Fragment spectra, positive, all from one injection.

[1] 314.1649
strong (>30%): 182.0612 [C12H8NO+] 197.0772 [C14H10F+] 281.0551 314.1685 [precursor]
medium (5-30%): 84.0480 139.0426 151.0407 152.0461 154.0622 155.0652 168.0832 [C9H11FNO+] 171.0917 196.0938 197.1317 [C15H17+] 212.0598 238.1013 [C16H13FN+ (C2H8N2O lost)] 296.1556 [C18H19FN3+ (H2O lost)] 296.1870
Result: Best ion formula, uncertain: C18H21FN3O+. Observed at 8.4 min.

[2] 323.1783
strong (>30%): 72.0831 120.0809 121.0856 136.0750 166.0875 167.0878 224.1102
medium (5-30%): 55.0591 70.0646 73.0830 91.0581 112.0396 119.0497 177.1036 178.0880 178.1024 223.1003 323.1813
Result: Tentatively Val-Gly-Phe, CC(C)C(N)C(=O)NCC(=O)NC(Cc1ccccc1)C(=O)O or a related isomer (C16H23N3O4, [M+H]+). The selected precursor is its M+1 isotope peak. Observed at 8.3 min.

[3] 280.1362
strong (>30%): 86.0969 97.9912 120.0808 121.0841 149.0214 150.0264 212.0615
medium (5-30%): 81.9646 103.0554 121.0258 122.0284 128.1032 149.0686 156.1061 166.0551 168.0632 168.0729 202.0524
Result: Low-mass fragments fit 120.0808 C8H10N+, 103.0554 C8H7+, 86.0969 C5H12N+. Observed at 8.3 min.

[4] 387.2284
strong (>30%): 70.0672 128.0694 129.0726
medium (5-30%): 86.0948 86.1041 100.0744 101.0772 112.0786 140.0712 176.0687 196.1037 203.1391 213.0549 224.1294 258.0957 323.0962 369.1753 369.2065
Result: Best ion formula, uncertain: C18H32N3O6+. The selected precursor is its M+1 isotope peak. Observed at 8.4 min.

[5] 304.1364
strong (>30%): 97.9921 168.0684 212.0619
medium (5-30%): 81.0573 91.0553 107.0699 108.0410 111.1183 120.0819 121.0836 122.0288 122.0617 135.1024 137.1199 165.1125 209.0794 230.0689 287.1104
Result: Neutral losses: NH3 to 287.1104. Low-mass fragments fit 120.0819 C8H10N+, 107.0699 C4H11O3+, 91.0553 C7H7+. Observed at 8.3 min.

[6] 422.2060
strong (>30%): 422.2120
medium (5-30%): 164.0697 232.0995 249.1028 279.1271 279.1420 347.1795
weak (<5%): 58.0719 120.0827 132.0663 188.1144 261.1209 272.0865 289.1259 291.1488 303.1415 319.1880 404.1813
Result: Low-mass fragments fit 132.0663 C5H10NO3+. Observed at 8.5 min.

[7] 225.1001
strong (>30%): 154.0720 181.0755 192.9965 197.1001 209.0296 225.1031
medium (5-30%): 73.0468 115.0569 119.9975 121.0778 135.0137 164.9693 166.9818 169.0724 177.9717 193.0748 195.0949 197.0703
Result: Neutral losses: C2H4 to 197.0703, CH4O to 193.0748. Observed at 8.3 min.

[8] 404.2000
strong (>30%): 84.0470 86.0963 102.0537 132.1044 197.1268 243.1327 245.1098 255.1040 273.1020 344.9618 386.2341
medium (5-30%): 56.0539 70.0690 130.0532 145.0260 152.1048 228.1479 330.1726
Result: Low-mass fragments fit 86.0963 C5H12N+. Observed at 8.4 min.

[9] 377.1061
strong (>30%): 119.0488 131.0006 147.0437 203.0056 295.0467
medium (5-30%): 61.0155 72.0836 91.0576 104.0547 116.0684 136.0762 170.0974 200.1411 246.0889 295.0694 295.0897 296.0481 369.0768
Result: Low-mass fragments fit 170.0974 C12H12N+. Observed at 8.6 min.

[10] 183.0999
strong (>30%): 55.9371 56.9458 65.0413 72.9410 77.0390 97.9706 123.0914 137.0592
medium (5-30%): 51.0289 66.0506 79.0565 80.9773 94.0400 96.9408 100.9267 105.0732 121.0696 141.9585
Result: Neutral losses: C2H6O to 137.0592. Low-mass fragments fit 123.0914 C7H11N2+. Observed at 8.7 min.

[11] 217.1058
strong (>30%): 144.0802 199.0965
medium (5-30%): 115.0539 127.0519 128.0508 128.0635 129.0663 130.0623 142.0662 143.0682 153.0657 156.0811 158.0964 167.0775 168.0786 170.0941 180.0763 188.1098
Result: Best ion formula, uncertain: C13H14NO2+. The selected precursor is its M+1 isotope peak. Observed at 8.5 min.

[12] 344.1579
strong (>30%): 197.0906 212.0614 326.1622 344.1599 [precursor]
medium (5-30%): 70.0690 86.0970 [C5H12N+] 163.1110 [C11H15O+] 167.0647 168.0548 182.0563 [C7H8N3O3+] 188.0768 199.1781 211.0902 226.0870 [C14H12NO2+] 227.1694 231.0658 [C13H11O4+] 298.1125 326.1446
Result: Tentatively Val-Gly-Phe, CC(C)C(N)C(=O)NCC(=O)NC(Cc1ccccc1)C(=O)O or a related isomer (C16H23N3O4, [M+Na]+). This ion alone may not settle the call. Observed at 8.3 min.

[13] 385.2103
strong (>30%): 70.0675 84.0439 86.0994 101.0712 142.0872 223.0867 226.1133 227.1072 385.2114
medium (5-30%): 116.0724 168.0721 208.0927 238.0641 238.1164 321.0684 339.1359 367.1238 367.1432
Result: Low-mass fragments fit 142.0872 C7H12NO2+, 101.0712 C4H9N2O+. Observed at 8.5 min.

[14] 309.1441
strong (>30%): 120.0812 [C8H10N+] 166.0870 [C9H12NO2+]
medium (5-30%): 74.0625 103.0547 [C8H7+] 116.0688 128.0544 134.0356 144.0647 [C6H10NO3+] 145.0265 147.0505 165.1421 177.0571 211.1413 263.1740
weak (<5%): 89.0395 [C7H5+] 131.0490 [C9H7O+]
Result: Ion C15H21N2O5+, likely [M+H]+ of C15H20N2O5; structure open. Observed at 8.6 min.

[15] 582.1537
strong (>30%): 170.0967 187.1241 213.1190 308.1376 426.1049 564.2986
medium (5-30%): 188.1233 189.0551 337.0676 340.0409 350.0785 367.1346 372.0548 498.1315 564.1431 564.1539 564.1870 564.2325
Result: Neutral losses: H2O to 564.1431. Low-mass fragments fit 170.0967 C12H12N+. Observed at 8.6 min.

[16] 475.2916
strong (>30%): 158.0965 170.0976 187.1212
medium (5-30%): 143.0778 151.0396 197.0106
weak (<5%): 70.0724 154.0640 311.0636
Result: Low-mass fragments fit 170.0976 C12H12N+, 158.0965 C11H12N+. Observed at 8.7 min.

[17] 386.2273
strong (>30%): 128.0710 [C6H10NO2+]
medium (5-30%): 97.9926 100.0762 [C5H10NO+] 168.0717 212.0569 [C9H10NO5+] 213.0618 227.1373 255.1370 [C17H19O2+]
Result: Ion C18H32N3O6+, likely [M+H]+ of C18H31N3O6; structure open. Observed at 8.3 min.

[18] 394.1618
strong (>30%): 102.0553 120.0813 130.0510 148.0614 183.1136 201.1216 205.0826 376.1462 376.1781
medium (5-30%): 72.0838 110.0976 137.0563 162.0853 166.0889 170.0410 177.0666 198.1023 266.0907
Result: Low-mass fragments fit 120.0813 C8H10N+, 110.0976 C7H12N+, 102.0553 C4H8NO2+. Observed at 8.5 min.

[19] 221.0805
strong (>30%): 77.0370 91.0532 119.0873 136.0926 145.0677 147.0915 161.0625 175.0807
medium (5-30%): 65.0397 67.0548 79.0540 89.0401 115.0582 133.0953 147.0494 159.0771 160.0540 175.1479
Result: Ion C12H13O4+, likely [M+H]+ of C12H12O4; structure open. Much of the strong signal is not assigned to this ion. Observed at 8.4 min.

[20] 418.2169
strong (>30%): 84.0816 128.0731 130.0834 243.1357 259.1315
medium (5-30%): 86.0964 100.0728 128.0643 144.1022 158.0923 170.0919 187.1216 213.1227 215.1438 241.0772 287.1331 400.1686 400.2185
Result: Low-mass fragments fit 86.0964 C5H12N+, 84.0816 C5H10N+. Observed at 8.5 min.

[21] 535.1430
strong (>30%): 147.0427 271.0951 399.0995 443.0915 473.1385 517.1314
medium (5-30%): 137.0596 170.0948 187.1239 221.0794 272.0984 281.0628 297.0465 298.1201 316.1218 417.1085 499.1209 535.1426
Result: Neutral losses: H2O to 517.1314, 2 H2O to 499.1209. Observed at 8.6 min.

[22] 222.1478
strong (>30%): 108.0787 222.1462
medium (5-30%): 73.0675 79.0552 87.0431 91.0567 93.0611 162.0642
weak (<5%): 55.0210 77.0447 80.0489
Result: Low-mass fragments fit 87.0431 C4H7O2+. Observed at 8.6 min.

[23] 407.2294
strong (>30%): 72.0838 120.0800 [C8H10N+] 143.1172 [C7H15N2O+] 166.0863 [C9H12NO2+] 171.1128 [C8H15N2O2+] 199.1515 237.1163 310.1406 [C14H20N3O5+ (C6H11N lost)] 407.2255 [precursor]
medium (5-30%): 115.0861 [C5H11N2O+] 207.0222 242.1446 257.0524 293.1122 [C14H17N2O5+] 336.1175 343.1514 363.1246 371.2041
Result: Best ion formula, uncertain: C20H31N4O5+. Observed at 8.5 min.
Possible structures for C20H30N4O5 [M+H]+ (probability): CC(NC(=O)C(C)NC(=O)C(N)C(C)C)C(=O)NC(Cc1ccccc1)C(=O)O (0.20); CC(N)C(=O)NC(C(=O)NC(C)C(=O)NC(Cc1ccccc1)C(=O)O)C(C)C (0.13); something else (0.67)

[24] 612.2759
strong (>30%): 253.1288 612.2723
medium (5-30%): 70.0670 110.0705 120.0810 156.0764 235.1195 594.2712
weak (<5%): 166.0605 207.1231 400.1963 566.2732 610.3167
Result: Tentative formulas, best first: C28H42N3O12+ (score 0.28, explains 82%). Neutral losses: CH2O2 to 566.2732. Low-mass fragments fit 120.0810 C8H10N+. Observed at 8.4 min.

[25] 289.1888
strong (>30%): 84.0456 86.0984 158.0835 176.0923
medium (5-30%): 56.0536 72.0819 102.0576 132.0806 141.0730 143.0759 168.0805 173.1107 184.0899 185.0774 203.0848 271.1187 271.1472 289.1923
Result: Low-mass fragments fit 132.0806 C9H10N+, 84.0456 C4H6NO+, 72.0819 C4H10N+. Observed at 8.3 min.

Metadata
Source given for the study: vinegar
Instrument: Agilent 5977B,  TripleTOF5600
Material: commercial vinegar
Data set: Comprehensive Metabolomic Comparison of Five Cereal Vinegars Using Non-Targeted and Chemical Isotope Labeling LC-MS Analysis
